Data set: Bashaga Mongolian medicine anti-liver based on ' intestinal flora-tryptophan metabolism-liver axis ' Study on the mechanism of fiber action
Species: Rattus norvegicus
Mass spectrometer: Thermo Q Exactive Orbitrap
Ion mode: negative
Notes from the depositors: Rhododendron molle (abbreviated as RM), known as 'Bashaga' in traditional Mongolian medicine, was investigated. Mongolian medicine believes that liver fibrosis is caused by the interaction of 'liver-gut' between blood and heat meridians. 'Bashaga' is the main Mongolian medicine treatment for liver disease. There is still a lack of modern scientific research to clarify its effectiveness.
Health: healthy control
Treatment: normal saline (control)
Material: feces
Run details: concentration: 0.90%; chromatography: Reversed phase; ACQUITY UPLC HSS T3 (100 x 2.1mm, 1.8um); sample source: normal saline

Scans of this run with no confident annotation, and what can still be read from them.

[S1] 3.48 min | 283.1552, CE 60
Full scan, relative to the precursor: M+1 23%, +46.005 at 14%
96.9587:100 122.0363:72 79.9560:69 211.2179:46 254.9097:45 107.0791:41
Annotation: Tentative composition C15H23O5-. Some main peaks are unassigned, so the spectrum may be mixed.

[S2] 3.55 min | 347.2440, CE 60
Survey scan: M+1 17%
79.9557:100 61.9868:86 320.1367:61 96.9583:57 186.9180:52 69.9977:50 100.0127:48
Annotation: Tentative composition C18H35O6-. Some main peaks are unassigned, so the spectrum may be mixed.

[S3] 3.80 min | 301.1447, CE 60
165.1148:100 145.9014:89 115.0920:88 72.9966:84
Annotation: Tentative composition C18H21O4-. Some main peaks are unassigned, so the spectrum may be mixed. The spectrum may be mixed.

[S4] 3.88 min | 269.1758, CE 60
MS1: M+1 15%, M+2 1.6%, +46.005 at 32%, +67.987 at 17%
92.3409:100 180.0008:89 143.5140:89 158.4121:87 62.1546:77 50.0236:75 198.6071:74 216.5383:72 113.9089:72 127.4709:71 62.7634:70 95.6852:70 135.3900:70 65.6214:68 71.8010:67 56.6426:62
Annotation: Tentative composition C15H25O4-. Some main peaks are unassigned, so the spectrum may be mixed.

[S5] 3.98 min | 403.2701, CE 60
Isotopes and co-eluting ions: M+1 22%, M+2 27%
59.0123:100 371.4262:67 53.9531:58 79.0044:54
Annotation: Tentative composition C21H39O7-. Some main peaks are unassigned, so the spectrum may be mixed.

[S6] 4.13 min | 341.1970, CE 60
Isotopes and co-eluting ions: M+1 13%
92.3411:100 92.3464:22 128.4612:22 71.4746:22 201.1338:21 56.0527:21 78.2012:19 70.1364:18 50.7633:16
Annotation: Tentative composition C18H29O6-. This ion alone may not settle the call. Some main peaks are unassigned, so the spectrum may be mixed.

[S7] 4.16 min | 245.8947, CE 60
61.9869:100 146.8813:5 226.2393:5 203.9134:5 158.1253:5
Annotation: Likely inorganic or metal-containing ion. Confidence 0.65.

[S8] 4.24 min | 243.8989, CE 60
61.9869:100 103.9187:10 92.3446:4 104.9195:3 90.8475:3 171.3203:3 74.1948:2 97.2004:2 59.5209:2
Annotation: Likely inorganic or metal-containing ion. Confidence 0.80.
